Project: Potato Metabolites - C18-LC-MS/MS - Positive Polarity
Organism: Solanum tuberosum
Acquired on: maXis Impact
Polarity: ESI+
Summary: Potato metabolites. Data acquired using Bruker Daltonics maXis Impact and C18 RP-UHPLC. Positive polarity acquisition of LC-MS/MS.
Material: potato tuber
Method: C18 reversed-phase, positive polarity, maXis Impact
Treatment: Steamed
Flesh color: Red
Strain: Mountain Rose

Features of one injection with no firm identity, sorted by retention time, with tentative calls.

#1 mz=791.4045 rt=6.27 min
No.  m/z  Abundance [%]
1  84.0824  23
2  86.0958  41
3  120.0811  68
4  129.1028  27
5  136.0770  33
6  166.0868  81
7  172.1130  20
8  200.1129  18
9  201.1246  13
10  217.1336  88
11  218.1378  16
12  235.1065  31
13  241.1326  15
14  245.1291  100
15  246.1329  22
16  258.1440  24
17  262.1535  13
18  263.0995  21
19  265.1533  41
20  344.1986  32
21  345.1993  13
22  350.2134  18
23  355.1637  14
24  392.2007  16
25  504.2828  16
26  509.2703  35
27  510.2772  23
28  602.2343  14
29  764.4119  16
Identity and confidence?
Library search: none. No formula scored well. Low-mass fragments fit 166.0868 C9H12NO2+, 86.0958 C5H12N+. Possible markers: 86.0958 (leucine or isoleucine immonium).

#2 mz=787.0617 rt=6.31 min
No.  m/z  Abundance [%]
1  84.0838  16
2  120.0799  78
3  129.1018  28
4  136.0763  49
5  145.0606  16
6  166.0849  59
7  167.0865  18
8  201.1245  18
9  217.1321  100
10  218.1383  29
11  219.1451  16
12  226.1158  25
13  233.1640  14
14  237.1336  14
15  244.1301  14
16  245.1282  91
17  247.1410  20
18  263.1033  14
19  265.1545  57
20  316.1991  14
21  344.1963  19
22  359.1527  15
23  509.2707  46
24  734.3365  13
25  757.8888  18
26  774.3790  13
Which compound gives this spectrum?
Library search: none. No formula scored well. Low-mass fragments fit 145.0606 C5H9N2O3+, 136.0763 C8H10NO+. Possible markers: 136.0763 (tyrosine immonium).

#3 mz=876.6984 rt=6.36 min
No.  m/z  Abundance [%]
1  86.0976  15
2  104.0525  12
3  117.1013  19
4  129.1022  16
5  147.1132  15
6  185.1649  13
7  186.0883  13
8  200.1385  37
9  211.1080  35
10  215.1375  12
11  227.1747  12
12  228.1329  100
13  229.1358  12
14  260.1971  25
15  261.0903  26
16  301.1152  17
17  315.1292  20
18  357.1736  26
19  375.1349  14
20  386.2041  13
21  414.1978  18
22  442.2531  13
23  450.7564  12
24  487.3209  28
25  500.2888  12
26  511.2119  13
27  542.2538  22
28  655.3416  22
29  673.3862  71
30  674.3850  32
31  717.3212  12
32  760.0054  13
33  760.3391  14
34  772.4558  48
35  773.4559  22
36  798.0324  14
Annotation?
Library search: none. No formula scored well. Low-mass fragments fit 117.1013 C5H13N2O+.

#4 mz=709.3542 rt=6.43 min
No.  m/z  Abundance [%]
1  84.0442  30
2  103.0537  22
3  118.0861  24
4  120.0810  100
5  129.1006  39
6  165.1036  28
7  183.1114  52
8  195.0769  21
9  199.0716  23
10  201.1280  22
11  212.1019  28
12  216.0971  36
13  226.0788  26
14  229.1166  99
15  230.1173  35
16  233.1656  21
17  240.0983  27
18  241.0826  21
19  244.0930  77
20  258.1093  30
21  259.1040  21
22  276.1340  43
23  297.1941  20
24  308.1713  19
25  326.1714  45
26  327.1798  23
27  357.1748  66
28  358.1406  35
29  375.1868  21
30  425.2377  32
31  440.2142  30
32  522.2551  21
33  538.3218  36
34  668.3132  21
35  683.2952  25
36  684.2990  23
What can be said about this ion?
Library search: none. No formula scored well. Low-mass fragments fit 118.0861 C5H12NO2+, 103.0537 C8H7+, 84.0442 C4H6NO+. Possible markers: 84.0442 (glutamate or glutamine fragment).

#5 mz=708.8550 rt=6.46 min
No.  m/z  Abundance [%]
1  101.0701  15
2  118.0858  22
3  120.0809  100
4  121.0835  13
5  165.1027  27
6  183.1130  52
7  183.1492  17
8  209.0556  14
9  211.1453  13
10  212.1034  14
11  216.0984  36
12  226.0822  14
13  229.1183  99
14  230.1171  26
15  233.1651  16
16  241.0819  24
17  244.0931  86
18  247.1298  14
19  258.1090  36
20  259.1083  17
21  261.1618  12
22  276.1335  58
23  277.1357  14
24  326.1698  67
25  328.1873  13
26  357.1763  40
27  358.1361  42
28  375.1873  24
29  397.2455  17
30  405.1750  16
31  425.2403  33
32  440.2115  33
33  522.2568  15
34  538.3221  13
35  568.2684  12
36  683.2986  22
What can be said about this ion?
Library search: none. No formula scored well. Low-mass fragments fit 118.0858 C5H12NO2+, 101.0701 C4H9N2O+.

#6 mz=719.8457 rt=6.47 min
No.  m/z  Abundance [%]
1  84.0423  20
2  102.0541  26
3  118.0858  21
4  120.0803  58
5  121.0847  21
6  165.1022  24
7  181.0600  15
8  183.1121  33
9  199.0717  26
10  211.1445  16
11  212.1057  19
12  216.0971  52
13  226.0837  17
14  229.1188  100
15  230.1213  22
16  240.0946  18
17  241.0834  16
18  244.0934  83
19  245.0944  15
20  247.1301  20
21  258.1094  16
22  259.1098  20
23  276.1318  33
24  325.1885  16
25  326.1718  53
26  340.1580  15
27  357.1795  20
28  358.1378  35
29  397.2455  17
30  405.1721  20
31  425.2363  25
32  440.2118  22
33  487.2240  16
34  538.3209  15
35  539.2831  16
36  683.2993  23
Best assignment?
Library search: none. No formula scored well. Low-mass fragments fit 165.1022 C9H13N2O+, 118.0858 C5H12NO2+, 102.0541 C4H8NO2+.

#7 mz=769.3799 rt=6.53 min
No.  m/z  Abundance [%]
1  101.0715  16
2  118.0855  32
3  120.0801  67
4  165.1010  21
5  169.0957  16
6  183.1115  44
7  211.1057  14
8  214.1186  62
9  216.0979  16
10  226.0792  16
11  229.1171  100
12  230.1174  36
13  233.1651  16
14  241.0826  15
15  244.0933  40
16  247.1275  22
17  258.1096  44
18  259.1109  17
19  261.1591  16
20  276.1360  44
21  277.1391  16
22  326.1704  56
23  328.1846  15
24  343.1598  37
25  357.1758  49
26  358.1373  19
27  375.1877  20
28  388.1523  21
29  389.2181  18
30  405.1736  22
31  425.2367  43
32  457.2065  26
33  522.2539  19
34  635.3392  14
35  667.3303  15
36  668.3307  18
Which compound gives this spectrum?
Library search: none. No formula scored well. Low-mass fragments fit 118.0855 C5H12NO2+, 101.0715 C4H9N2O+.

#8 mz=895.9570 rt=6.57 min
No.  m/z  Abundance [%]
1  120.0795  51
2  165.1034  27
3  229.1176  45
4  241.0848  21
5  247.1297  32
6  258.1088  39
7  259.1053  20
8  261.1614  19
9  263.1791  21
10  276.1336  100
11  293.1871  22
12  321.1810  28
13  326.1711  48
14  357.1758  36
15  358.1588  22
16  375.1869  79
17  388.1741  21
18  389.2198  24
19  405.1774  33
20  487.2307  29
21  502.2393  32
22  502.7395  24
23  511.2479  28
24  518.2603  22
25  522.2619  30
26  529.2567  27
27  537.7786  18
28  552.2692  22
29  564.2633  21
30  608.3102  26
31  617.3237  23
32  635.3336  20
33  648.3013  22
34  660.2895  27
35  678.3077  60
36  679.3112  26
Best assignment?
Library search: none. No formula scored well.

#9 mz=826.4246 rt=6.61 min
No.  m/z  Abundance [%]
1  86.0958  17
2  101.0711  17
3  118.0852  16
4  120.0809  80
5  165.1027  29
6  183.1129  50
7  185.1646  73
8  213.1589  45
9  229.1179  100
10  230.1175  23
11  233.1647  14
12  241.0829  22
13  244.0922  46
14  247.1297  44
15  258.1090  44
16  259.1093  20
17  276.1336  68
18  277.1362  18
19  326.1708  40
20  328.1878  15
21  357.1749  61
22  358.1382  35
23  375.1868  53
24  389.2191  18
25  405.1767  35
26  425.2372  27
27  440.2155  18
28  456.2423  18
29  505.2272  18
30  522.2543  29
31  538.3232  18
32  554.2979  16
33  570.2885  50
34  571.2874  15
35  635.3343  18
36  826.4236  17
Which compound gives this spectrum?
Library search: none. No formula scored well. Low-mass fragments fit 118.0852 C5H12NO2+, 101.0711 C4H9N2O+, 86.0958 C5H12N+. Possible markers: 86.0958 (leucine or isoleucine immonium).

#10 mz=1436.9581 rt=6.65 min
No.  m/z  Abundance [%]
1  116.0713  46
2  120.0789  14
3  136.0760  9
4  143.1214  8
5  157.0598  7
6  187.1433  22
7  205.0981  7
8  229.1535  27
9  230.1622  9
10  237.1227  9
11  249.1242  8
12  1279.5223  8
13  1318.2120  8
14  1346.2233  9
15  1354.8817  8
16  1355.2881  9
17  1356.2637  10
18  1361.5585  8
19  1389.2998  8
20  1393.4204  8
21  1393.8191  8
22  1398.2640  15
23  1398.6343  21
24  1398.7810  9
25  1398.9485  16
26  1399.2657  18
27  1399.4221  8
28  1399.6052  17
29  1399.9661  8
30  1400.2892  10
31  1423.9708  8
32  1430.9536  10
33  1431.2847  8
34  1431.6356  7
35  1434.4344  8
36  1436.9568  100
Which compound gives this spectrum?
Ion formula probably C79H140NO17P2+.

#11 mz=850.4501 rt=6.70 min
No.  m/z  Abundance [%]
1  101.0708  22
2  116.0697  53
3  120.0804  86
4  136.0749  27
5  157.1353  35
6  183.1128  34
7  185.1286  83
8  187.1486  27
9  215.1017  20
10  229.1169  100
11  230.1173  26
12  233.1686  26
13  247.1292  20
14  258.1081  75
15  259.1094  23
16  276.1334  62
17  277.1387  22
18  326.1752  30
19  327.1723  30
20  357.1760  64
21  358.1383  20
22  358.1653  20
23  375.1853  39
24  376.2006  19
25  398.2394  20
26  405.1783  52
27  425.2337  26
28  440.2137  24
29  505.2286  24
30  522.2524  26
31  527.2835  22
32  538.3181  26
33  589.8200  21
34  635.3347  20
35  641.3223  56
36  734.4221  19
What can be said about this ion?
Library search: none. No formula scored well. Low-mass fragments fit 116.0697 C5H10NO2+, 101.0708 C4H9N2O+.

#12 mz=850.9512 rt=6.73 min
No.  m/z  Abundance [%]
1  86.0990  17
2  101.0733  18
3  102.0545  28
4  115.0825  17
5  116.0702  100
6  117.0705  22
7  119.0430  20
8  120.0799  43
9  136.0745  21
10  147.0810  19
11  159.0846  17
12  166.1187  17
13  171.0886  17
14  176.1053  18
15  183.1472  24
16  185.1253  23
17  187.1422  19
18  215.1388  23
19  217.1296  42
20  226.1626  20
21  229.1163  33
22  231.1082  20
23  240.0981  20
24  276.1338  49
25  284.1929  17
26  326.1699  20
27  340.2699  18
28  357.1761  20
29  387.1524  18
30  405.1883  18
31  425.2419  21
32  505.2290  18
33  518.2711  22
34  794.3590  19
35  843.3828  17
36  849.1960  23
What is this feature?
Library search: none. No formula scored well. Low-mass fragments fit 117.0705 C9H9+, 116.0702 C5H10NO2+, 102.0545 C4H8NO2+.

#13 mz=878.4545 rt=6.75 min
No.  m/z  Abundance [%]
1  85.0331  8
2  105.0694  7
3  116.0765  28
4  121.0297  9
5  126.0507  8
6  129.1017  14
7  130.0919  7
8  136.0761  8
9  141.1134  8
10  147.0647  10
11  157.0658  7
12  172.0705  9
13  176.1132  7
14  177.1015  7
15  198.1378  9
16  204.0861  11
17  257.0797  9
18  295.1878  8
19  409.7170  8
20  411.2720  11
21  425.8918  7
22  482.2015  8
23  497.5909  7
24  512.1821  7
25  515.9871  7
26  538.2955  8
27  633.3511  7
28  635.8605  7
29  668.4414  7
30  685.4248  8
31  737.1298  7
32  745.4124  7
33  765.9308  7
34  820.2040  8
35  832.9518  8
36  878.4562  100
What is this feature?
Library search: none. No formula scored well. Low-mass fragments fit 172.0705 C6H10N3O3+, 136.0761 C8H10NO+, 105.0694 C8H9+. Possible markers: 136.0761 (tyrosine immonium).

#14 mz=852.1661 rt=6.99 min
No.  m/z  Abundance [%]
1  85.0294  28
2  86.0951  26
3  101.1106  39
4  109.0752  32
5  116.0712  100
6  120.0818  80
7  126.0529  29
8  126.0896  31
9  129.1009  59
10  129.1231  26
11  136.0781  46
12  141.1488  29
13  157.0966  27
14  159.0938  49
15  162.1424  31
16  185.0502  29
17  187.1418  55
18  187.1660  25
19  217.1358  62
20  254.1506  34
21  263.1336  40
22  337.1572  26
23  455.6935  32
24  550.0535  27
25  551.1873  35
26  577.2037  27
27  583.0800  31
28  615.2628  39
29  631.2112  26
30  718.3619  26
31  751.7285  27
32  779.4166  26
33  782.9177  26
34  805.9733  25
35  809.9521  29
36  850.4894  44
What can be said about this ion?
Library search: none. No formula scored well. Low-mass fragments fit 116.0712 C5H10NO2+, 109.0752 C6H9N2+.

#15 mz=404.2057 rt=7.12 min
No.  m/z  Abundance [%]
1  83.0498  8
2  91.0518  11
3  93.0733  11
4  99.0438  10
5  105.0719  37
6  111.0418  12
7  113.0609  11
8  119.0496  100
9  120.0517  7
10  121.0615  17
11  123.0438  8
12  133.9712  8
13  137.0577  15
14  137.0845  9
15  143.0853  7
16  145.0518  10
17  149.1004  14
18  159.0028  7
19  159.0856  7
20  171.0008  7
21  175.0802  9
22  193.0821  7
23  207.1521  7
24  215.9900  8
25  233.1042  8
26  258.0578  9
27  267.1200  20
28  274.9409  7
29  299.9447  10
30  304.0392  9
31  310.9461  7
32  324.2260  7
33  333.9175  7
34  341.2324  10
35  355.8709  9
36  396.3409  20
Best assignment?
Fragments: 119.0496 C8H7O+, 99.0438 C5H7O2+, 83.0498 C5H7O+. Ion formula probably C22H30NO6+. Much of the strong signal is not assigned to this ion.

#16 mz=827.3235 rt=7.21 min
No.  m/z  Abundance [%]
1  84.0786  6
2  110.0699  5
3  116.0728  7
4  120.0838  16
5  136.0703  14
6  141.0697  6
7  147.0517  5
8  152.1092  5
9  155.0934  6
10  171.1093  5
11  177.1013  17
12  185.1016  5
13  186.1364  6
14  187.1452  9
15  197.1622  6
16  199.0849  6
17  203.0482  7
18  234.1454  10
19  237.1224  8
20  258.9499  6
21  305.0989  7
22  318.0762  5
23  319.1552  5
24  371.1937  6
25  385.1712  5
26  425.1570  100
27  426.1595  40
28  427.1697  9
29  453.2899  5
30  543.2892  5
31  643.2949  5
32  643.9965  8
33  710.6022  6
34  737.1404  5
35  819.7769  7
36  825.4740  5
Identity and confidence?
Ion formula probably C44H52NaO14+. Another ion of the same compound would help confirm this. Confidence 0.61.
